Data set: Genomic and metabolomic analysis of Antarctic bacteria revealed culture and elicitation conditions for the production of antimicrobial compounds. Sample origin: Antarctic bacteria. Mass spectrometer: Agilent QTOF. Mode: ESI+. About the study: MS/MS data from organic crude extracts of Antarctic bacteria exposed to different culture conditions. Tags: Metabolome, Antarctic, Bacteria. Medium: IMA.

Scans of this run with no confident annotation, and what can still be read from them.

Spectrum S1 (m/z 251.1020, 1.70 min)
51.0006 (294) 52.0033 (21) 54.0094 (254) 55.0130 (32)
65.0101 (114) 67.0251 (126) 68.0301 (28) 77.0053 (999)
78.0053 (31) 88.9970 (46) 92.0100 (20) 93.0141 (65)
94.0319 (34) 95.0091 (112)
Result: Ion formula C12H15N2O4+; adduct and structure open. A better scan would help confirm this. Some main peaks are unassigned, so the spectrum may be mixed.

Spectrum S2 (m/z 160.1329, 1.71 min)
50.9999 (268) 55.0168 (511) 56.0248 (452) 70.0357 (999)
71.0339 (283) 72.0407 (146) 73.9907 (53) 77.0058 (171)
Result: Ion formula probably C8H18NO2+. Some main peaks are unassigned, so the spectrum may be mixed.

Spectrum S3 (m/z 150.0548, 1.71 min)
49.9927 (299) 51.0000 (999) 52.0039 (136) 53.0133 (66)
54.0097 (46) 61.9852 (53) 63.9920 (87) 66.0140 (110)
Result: Ion formula C8H8NO2+; adduct and structure open. A better scan would help confirm this. Some main peaks are unassigned, so the spectrum may be mixed.

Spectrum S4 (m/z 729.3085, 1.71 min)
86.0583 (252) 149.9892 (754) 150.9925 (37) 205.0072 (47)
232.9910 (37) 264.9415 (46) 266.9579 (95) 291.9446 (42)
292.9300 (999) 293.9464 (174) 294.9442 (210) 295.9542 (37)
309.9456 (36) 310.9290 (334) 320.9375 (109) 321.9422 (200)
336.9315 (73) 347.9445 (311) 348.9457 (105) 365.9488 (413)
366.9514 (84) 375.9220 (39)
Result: Ion formula probably C34H45N6O12+. A better scan would help confirm this. Some main peaks are unassigned, so the spectrum may be mixed.

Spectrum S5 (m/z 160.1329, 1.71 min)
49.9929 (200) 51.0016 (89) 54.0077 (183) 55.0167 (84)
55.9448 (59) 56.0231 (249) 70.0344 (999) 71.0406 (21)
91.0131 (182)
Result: Ion formula C8H18NO2+; adduct and structure open. A better scan would help confirm this. Some main peaks are unassigned, so the spectrum may be mixed.

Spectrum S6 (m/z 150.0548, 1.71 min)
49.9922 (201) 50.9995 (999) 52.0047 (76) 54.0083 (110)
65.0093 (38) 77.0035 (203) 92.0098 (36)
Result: Ion formula C8H8NO2+; adduct and structure open. A better scan would help confirm this. Some main peaks are unassigned, so the spectrum may be mixed.

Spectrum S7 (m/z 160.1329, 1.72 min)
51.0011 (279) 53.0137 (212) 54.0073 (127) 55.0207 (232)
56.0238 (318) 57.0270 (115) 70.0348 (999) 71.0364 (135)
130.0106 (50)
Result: Ion formula C8H18NO2+; adduct and structure open. A better scan would help confirm this. Some main peaks are unassigned, so the spectrum may be mixed.

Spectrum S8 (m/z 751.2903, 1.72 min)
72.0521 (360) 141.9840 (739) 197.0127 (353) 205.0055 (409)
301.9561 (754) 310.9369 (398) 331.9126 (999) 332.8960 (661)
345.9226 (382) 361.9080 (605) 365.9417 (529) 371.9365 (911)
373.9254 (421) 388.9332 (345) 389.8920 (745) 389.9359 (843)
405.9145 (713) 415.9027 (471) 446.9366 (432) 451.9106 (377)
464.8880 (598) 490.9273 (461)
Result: Ion formula probably C34H44N6NaO12+. This ion alone may not settle the call. Some main peaks are unassigned, so the spectrum may be mixed.

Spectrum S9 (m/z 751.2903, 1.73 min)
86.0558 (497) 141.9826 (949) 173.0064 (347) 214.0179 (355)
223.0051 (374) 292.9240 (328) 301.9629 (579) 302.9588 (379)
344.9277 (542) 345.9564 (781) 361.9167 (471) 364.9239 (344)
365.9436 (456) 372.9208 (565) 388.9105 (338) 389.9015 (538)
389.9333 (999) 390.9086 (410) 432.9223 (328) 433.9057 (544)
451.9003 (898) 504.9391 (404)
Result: Ion formula probably C34H44N6NaO12+. This ion alone may not settle the call. Some main peaks are unassigned, so the spectrum may be mixed.

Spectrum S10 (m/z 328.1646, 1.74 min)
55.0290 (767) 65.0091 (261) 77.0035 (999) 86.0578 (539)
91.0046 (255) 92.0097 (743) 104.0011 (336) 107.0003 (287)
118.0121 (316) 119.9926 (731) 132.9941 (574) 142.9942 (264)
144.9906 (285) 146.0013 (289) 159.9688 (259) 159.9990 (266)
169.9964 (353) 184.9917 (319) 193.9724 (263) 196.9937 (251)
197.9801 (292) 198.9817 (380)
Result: Ion formula C18H22N3O3+; adduct and structure open. This ion alone may not settle the call. Some main peaks are unassigned, so the spectrum may be mixed.

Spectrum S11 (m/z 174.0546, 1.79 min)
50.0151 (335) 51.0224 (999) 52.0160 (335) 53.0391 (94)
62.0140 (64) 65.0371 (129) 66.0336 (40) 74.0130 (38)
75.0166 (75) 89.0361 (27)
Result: Ion formula probably C10H8NO2+. This ion alone may not settle the call. Estimated probability 0.59.
Fragment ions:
- 66.0336 C4H4N+
- 65.0371 C5H5+
- 53.0391 C4H5+
- 51.0224 C4H3+

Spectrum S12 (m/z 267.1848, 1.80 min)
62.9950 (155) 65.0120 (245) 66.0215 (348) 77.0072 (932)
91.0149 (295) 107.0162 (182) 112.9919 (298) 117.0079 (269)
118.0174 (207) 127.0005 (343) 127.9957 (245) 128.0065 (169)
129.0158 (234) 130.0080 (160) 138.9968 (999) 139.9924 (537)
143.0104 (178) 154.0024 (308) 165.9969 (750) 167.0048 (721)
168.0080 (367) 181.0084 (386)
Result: Ion formula probably C18H23N2+. A better scan would help confirm this. Some main peaks are unassigned, so the spectrum may be mixed.

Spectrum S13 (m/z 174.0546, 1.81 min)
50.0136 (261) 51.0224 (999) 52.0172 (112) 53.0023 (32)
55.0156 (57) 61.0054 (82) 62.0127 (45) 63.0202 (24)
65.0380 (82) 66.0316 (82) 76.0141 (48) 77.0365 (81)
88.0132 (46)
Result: Ion formula probably C10H8NO2+. This ion alone may not settle the call. Estimated probability 0.65.
Fragment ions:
- 65.0380 C5H5+
- 52.0172 C3H2N+
- 51.0224 C4H3+

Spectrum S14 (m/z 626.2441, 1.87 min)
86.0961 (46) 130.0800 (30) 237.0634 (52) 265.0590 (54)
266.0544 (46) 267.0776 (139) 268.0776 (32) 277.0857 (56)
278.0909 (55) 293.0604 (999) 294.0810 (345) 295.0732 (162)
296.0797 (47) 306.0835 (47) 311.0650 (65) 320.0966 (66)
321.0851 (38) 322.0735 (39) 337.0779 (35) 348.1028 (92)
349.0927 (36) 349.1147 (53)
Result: Ranked ion formulas (unconfirmed): C29H40NO14+ 0.21.

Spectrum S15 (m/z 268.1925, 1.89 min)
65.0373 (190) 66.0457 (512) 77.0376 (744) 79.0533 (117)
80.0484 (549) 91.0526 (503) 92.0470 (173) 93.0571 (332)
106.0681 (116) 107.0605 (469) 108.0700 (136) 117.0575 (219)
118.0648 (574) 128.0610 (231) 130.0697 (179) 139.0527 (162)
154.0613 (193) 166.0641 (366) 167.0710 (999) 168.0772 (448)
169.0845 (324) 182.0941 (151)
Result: No confident match or formula.

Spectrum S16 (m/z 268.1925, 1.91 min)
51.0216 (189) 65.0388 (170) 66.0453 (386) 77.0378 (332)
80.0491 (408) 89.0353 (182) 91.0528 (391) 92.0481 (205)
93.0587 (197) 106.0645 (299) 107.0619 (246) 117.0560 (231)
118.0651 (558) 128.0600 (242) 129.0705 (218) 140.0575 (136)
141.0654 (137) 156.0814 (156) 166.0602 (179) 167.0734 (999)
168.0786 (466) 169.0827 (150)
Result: By mass alone: 65.0388 C5H5+.

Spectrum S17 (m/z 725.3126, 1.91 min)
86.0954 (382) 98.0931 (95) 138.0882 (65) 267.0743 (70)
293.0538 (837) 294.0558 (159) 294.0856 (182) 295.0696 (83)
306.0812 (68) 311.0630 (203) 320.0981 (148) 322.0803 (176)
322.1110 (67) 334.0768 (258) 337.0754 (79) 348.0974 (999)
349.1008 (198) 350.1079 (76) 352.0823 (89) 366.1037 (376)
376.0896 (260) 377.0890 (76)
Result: By mass alone: 86.0954 C5H12N+. Commonly read as 86.0954 (leucine or isoleucine immonium), though other structures fit.

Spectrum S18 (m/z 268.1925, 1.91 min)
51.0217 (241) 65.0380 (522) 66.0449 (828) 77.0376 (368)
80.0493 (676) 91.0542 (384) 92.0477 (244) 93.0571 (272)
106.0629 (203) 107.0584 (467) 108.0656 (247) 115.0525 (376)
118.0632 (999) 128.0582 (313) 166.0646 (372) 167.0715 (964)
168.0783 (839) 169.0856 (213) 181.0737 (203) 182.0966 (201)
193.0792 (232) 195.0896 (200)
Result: By mass alone: 91.0542 C7H7+, 80.0493 C5H6N+. Commonly read as 91.0542 (benzyl or tropylium), though other structures fit.

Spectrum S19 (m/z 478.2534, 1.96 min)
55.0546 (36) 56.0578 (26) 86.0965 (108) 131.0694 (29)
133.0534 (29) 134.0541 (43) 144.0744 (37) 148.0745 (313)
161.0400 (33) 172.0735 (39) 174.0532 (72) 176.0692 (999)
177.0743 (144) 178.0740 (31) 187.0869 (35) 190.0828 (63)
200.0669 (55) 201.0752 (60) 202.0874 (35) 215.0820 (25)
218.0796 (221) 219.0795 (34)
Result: By mass alone: 86.0965 C5H12N+. Ranked ion formulas (unconfirmed): C24H36N3O7+ 0.10.

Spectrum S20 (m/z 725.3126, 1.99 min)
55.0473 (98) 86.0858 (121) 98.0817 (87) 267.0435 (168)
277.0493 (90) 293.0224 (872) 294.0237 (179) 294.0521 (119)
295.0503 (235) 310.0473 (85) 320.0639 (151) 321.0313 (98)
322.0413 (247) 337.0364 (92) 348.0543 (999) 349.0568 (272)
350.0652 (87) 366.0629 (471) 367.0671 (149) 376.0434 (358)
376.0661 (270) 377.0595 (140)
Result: Ranked ion formulas (unconfirmed): C39H49O13+ 0.12.

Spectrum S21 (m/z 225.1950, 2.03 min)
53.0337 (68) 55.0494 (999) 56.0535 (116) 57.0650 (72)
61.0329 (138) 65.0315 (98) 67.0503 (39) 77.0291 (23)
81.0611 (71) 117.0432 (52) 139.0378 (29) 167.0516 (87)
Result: Ion formula C13H25N2O+; adduct and structure open. A better scan would help confirm this. Some main peaks are unassigned, so the spectrum may be mixed.

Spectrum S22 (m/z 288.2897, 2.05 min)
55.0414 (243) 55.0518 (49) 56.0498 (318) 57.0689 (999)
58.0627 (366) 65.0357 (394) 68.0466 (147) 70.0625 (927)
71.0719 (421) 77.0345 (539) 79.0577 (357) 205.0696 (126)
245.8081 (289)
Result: Ion formula C17H38NO2+; adduct and structure open. Some main peaks are unassigned, so the spectrum may be mixed.
